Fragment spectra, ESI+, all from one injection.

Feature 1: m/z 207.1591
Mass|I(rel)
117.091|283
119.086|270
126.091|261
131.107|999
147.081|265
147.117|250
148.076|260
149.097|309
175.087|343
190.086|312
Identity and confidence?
C10H23O4+; most likely C10H22O4 as [M+H]+. No structure assigned. Eluted at 269 s.

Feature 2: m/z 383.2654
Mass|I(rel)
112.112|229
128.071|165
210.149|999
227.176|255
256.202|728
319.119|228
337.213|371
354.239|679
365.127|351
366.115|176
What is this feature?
C19H35N4O4+; most likely C19H34N4O4 as [M+H]+. No structure assigned. This scan alone may not settle the call. Eluted at 233 s.
Annotated peaks: 112.112: C7H14N+; 128.071: C6H10NO2+; 210.149: C12H20NO2+; 227.176: C12H23N2O2+; 256.202: C13H26N3O2+; 337.213: C18H29N2O4+ (loss of CH6N2); 354.239: C18H32N3O4+ (loss of CH3N)

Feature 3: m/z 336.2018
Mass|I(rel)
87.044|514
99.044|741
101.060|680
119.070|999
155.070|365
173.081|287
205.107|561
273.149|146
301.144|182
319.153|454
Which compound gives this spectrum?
Tentative composition C15H30NO7+. Eluted at 380 s.
Annotated peaks: 87.044: C4H7O2+; 99.044: C5H7O2+; 101.060: C5H9O2+; 119.070: C5H11O3+; 155.070: C8H11O3+; 173.081: C8H13O4+; 205.107: C9H17O5+

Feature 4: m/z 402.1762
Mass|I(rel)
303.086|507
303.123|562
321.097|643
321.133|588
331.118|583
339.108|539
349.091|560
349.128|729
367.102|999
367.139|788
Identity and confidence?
C18H28NO9+; most likely C18H24O9 as [M+NH4]+. No structure assigned. Eluted at 212 s.
Annotated peaks: 303.086: C16H15O6+ (loss of C2H13NO3); 303.123: C17H19O5+ (loss of CH9NO4); 321.097: C16H17O7+ (loss of C2H11NO2); 321.133: C17H21O6+ (loss of CH7NO3); 331.118: C18H19O6+ (loss of H9NO3); 339.108: C16H19O8+ (loss of C2H9NO); 349.128: C18H21O7+ (loss of 2 H2O + NH3); 367.139: C18H23O8+ (loss of H2O + NH3)

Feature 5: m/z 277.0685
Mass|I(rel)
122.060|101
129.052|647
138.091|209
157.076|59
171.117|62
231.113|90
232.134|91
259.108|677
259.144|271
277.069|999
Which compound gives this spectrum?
C12H14NaO6+; most likely C12H14O6 as [M+Na]+. No structure assigned. Eluted at 272 s.

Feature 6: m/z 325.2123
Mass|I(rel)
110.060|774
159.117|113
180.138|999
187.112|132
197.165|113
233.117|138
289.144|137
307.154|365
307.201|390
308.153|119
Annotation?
Tentative composition C17H29N2O4+. Eluted at 325 s.
Annotated peaks: 110.060: C6H8NO+; 159.117: C12H15+; 180.138: C11H18NO+; 197.165: C11H21N2O+; 233.117: C14H17O3+ (loss of C3H12N2O); 307.201: C17H27N2O3+ (loss of H2O)

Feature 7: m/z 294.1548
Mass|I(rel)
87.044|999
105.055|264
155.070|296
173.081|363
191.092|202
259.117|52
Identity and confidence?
[M+NH4]+ of C12H20O7; best candidate, uncertain: 3R-[3R-(3R-Hydroxybutyryloxy)-butyryloxy)buteric acid, CC(O)CC(=O)OC(C)CC(=O)OC(C)CC(=O)O. Class: Carboxylic acids and derivatives. Eluted at 307 s.
Annotated peaks: 87.044: C4H7O2+; 105.055: C4H9O3+; 155.070: C8H11O3+; 173.081: C8H13O4+; 191.092: C8H15O5+; 259.117: C12H19O6+ (loss of H2O + NH3)
Ranked candidates for C12H20O7 [M+NH4]+: 3R-[3R-(3R-Hydroxybutyryloxy)-butyryloxy)buteric acid, CC(O)CC(=O)OC(C)CC(=O)OC(C)CC(=O)O: 70%; something else: 30%

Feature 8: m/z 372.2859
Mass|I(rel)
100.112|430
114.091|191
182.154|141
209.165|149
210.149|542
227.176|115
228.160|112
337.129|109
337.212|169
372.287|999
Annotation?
Tentative composition C19H38N3O4+. Eluted at 247 s.
Annotated peaks: 100.112: C6H14N+; 114.091: C6H12NO+; 182.154: C11H20NO+; 209.165: C12H21N2O+; 210.149: C12H20NO2+; 227.176: C12H23N2O2+; 228.160: C12H22NO3+; 372.287: precursor

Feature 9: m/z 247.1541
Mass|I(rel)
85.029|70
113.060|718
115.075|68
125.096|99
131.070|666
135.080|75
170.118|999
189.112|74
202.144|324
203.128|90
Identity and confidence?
Ion formula C12H23O5+; adduct and structure open. Eluted at 343 s.
Annotated peaks: 85.029: C4H5O2+; 113.060: C6H9O2+; 115.075: C6H11O2+; 125.096: C8H13O+; 131.070: C6H11O3+; 135.080: C9H11O+; 189.112: C9H17O4+ (loss of C3H6O); 203.128: C10H19O4+ (loss of C2H4O)

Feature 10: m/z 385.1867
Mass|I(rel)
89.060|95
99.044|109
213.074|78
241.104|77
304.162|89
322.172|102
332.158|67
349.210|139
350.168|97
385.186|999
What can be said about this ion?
Precursor loses HCl to 349.210. By mass alone: 99.044 C5H7O2+, 89.060 C4H9O2+. Eluted at 371 s.

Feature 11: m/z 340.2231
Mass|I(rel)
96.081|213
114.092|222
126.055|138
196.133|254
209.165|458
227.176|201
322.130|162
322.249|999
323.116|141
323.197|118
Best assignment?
Tentative composition C17H30N3O4+. Another ion of the same compound would help confirm this. Eluted at 234 s.
Annotated peaks: 96.081: C6H10N+; 114.092: C6H12NO+; 126.055: C6H8NO2+; 196.133: C11H18NO2+; 209.165: C12H21N2O+; 227.176: C12H23N2O2+; 323.197: C17H27N2O4+ (loss of NH3)

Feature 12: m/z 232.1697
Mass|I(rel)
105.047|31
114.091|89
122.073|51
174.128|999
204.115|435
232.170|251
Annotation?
C15H22NO+; most likely C15H21NO as [M+H]+. No structure assigned. Eluted at 291 s.
Annotated peaks: 114.091: C6H12NO+; 174.128: C12H16N+ (loss of C3H6O); 232.170: precursor

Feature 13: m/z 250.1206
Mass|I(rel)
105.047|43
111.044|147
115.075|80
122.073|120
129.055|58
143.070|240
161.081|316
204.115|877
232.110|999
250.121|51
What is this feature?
C11H21ClNO3+; most likely C11H20ClNO3 as [M+H]+. No structure assigned. Class: Fatty Acyls. Eluted at 347 s.
Annotated peaks: 105.047: C5H10Cl+; 111.044: C6H7O2+; 115.075: C6H11O2+; 122.073: C5H13ClN+; 129.055: C6H9O3+; 143.070: C7H11O3+; 204.115: C10H19ClNO+ (loss of CH2O2); 232.110: C11H19ClNO2+ (loss of H2O); 250.121: precursor
Ranked candidates for C11H20ClNO3 [M+H]+: O=C(O)CCCCC(=O)NCCCCCCl (in silico): 21%; something else: 79%

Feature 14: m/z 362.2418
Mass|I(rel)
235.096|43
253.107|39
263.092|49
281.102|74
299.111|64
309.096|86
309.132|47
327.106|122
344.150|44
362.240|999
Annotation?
Not annotated. Eluted at 227 s.

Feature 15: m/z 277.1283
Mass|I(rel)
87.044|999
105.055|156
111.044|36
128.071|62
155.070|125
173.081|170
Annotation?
[M+H]+ of C12H20O7; best candidate, uncertain: 3R-[3R-(3R-Hydroxybutyryloxy)-butyryloxy)buteric acid, CC(O)CC(=O)OC(C)CC(=O)OC(C)CC(=O)O. Eluted at 308 s.
Annotated peaks: 87.044: C4H7O2+; 105.055: C4H9O3+; 155.070: C8H11O3+; 173.081: C8H13O4+
Ranked candidates for C12H20O7 [M+H]+: 3R-[3R-(3R-Hydroxybutyryloxy)-butyryloxy)buteric acid, CC(O)CC(=O)OC(C)CC(=O)OC(C)CC(=O)O: 54%; something else: 46%

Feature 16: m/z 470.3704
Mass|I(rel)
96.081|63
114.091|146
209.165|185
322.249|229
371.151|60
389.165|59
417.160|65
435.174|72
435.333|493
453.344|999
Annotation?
[M+NH4]+ of C24H44N4O4; best candidate, uncertain: O=C1CCCCCNC(=O)CCCCCNC(=O)CCCCCNC(=O)CCCCCN1. Eluted at 267 s.
Annotated peaks: 96.081: C6H10N+; 114.091: C6H12NO+; 209.165: C12H21N2O+; 322.249: C18H32N3O2+; 435.333: C24H43N4O3+ (loss of H2O + NH3); 453.344: C24H45N4O4+ (loss of NH3)
Ranked candidates for C24H44N4O4 [M+NH4]+: O=C1CCCCCNC(=O)CCCCCNC(=O)CCCCCNC(=O)CCCCCN1: 60%; something else: 40%

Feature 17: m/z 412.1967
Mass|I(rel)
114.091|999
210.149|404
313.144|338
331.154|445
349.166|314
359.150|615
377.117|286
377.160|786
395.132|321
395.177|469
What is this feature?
Ion formula C20H30NO8+; adduct and structure open. This scan alone may not settle the call. Eluted at 312 s.
Annotated peaks: 210.149: C12H20NO2+; 313.144: C19H21O4+ (loss of CH9NO4); 331.154: C19H23O5+ (loss of CH7NO3); 349.166: C19H25O6+ (loss of CH5NO2); 359.150: C20H23O6+ (loss of 2 H2O + NH3); 377.160: C20H25O7+ (loss of H2O + NH3)

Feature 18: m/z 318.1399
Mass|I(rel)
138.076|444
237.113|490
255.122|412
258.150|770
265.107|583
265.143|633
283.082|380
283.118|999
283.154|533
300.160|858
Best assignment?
Precursor loses C6H12O6 to 138.076. Eluted at 251 s.

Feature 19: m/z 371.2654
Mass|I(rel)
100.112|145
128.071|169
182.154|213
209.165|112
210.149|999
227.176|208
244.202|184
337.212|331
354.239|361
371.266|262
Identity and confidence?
Likely N'-[6-[(6-amino-6-oxohexanoyl)amino]hexyl]hexanediamide, NC(=O)CCCCC(=O)NCCCCCCNC(=O)CCCCC(N)=O (C18H34N4O4, [M+H]+). Eluted at 214 s.
Annotated peaks: 100.112: C6H14N+; 128.071: C6H10NO2+ from *C(=O)CCCCC(N)=O; 182.154: C11H20NO+; 209.165: C12H21N2O+; 210.149: C12H20NO2+; 227.176: C12H23N2O2+ from *CCCCCCNC(=O)CCCCC(N)=O; 244.202: C12H26N3O2+ from *NCCCCCCNC(=O)CCCCC(N)=O; 354.239: C18H32N3O4+ (loss of NH3); 371.266: precursor
Ranked candidates for C18H34N4O4 [M+H]+: N'-[6-[(6-amino-6-oxohexanoyl)amino]hexyl]hexanediamide, NC(=O)CCCCC(=O)NCCCCCCNC(=O)CCCCC(N)=O: 76%; something else: 24%

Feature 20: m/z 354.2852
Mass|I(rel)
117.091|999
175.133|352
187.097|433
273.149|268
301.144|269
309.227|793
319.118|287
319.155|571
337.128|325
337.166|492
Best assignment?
C17H40NO6+; most likely C17H36O6 as [M+NH4]+. No structure assigned. Much of the strong signal is not assigned to this ion. Eluted at 334 s.

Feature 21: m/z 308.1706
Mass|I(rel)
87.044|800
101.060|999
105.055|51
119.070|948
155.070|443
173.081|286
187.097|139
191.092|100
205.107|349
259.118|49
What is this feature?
[M+NH4]+ of C13H22O7; best candidate, uncertain: COC(=O)CC(C)OC(=O)CC(C)OC(=O)CC(C)O. Class: Carboxylic acids and derivatives. Eluted at 381 s.
Annotated peaks: 87.044: C4H7O2+; 101.060: C5H9O2+; 105.055: C4H9O3+; 119.070: C5H11O3+; 155.070: C8H11O3+; 173.081: C8H13O4+; 187.097: C9H15O4+; 191.092: C8H15O5+; 205.107: C9H17O5+; 259.118: C12H19O6+ (loss of CH7NO)
Ranked candidates for C13H22O7 [M+NH4]+: COC(=O)CC(C)OC(=O)CC(C)OC(=O)CC(C)O: 51%; something else: 49%

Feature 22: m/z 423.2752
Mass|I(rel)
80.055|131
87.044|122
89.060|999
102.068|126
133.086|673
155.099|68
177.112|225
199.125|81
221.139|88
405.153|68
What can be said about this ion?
By mass alone: 133.086 C6H13O3+, 89.060 C4H9O2+, 87.044 C4H7O2+. Ranked ion formulas (unconfirmed): C24H39O6+ 0.15. Eluted at 315 s.

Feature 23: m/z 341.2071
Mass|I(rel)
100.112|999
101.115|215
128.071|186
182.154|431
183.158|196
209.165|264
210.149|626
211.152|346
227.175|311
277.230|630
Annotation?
Tentative composition C17H29N2O5+. Eluted at 326 s.
Annotated peaks: 100.112: C6H14N+; 128.071: C6H10NO2+; 182.154: C11H20NO+; 209.165: C12H21N2O+; 210.149: C12H20NO2+; 227.175: C12H23N2O2+

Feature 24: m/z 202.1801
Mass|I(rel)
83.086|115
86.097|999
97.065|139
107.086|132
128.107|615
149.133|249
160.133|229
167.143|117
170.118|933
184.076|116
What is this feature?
C11H24NO2+; most likely C11H23NO2 as [M+H]+. No structure assigned. Eluted at 362 s.
Annotated peaks: 83.086: C6H11+; 86.097: C5H12N+; 97.065: C6H9O+; 107.086: C8H11+ (loss of C3H13NO2); 128.107: C7H14NO+ (loss of C4H10O); 149.133: C11H17+ (loss of 2 H2O + NH3); 160.133: C8H18NO2+ (loss of C3H6); 167.143: C11H19O+ (loss of H2O + NH3)
Ranked candidates for C11H23NO2 [M+H]+: 3-hydroxyundecanamide, CCCCCCCCC(O)CC(N)=O: 9%; 11-hydroxyundecanamide, NC(=O)CCCCCCCCCCO: 7%; something else: 84%

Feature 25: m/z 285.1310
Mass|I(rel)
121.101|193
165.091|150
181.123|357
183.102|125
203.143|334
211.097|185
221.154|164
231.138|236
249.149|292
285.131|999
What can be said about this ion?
Tentative composition C12H22NaO6+. Eluted at 340 s.
Annotated peaks: 121.101: C9H13+; 165.091: C10H13O2+; 181.123: C11H17O2+; 183.102: C10H15O3+; 211.097: C11H15O4+ (loss of CH7NaO2); 285.131: precursor

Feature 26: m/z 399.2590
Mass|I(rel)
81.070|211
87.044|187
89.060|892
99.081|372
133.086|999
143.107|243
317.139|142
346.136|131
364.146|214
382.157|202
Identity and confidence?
C18H39O9+; most likely C18H38O9 as [M+H]+. No structure assigned. Eluted at 289 s.
Annotated peaks: 81.070: C6H9+; 87.044: C4H7O2+; 89.060: C4H9O2+; 99.081: C6H11O+; 133.086: C6H13O3+; 143.107: C8H15O2+

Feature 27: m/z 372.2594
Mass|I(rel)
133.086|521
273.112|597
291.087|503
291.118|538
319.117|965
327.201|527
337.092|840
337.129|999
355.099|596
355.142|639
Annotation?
Ion formula C16H38NO8+; adduct and structure open. This scan alone may not settle the call. Much of the strong signal is not assigned to this ion. Eluted at 202 s.

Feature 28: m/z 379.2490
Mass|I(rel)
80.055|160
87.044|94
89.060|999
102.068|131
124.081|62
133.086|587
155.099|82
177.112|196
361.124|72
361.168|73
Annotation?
Tentative composition C22H35O5+. Eluted at 303 s.
Annotated peaks: 87.044: C4H7O2+

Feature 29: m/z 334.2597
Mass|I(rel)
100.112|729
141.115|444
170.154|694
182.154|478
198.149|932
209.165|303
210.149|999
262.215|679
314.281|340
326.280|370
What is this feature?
By mass alone: 170.154 C10H20NO+, 100.112 C6H14N+. Ranked ion formulas (unconfirmed): C17H36NO5+ 0.11. Eluted at 381 s.

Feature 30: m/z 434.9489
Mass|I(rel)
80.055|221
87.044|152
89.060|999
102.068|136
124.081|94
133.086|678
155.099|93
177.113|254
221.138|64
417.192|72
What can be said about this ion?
By mass alone: 133.086 C6H13O3+, 89.060 C4H9O2+, 87.044 C4H7O2+. Eluted at 360 s.

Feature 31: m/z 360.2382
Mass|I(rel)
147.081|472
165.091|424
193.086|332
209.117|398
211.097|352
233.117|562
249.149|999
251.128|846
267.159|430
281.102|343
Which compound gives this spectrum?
C18H34NO6+; most likely C18H30O6 as [M+NH4]+. No structure assigned. Eluted at 318 s.
Annotated peaks: 147.081: C10H11O+; 165.091: C10H13O2+; 193.086: C11H13O3+; 249.149: C15H21O3+; 267.159: C15H23O4+ (loss of C3H11NO2)

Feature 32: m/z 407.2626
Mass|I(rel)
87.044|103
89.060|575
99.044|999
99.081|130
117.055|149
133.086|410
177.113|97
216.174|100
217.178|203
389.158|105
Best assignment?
By mass alone: 133.086 C6H13O3+, 117.055 C5H9O3+, 99.081 C6H11O+, 99.044 C5H7O2+, 89.060 C4H9O2+, 87.044 C4H7O2+. Ranked ion formulas (unconfirmed): C20H39O8+ 0.10. Eluted at 368 s.

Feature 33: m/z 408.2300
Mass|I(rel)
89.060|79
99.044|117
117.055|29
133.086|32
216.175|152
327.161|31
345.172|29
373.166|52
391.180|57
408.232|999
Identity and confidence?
By mass alone: 133.086 C6H13O3+, 117.055 C5H9O3+, 99.044 C5H7O2+, 89.060 C4H9O2+. Eluted at 368 s.

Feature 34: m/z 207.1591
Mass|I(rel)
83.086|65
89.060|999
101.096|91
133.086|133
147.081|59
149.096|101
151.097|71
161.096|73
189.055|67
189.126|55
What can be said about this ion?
[M+H]+ of C10H22O4; probably Triethylene glycol monobutyl ether, CCCCOCCOCCOCCO or a near isomer. Eluted at 330 s.
Annotated peaks: 83.086: C6H11+; 89.060: C4H9O2+; 101.096: C6H13O+; 133.086: C6H13O3+ (loss of C4H10O); 151.097: C6H15O4+ (loss of C4H8)
Ranked candidates for C10H22O4 [M+H]+: Triethylene glycol monobutyl ether, CCCCOCCOCCOCCO: 27%; something else: 73%

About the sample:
Source given for the study: environmental samples
Instrument: Q Exactive
Sample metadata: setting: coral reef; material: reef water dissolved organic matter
Study: Moorea2021 Diel PearlJam Recharge
